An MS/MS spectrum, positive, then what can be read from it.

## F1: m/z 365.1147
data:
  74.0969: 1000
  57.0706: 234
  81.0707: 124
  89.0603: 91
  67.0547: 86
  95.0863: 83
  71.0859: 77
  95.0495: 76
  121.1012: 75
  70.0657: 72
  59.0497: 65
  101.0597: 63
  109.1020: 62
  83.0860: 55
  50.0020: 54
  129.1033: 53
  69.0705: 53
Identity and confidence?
Tentative composition C20H22KO4+. This ion alone may not settle the call. Some main peaks are unassigned, so the spectrum may be mixed. RT = 9.3 min

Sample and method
Source given for the study: environmental samples
Acquired on: Q Exactive HF
Preparation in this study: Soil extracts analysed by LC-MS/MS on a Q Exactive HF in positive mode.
Material: forest soil
Setting: forest
Method: positive mode LC-MS/MS, Q Exactive HF
Data set: Tuebingen Forest Soil Meta-Metabolome
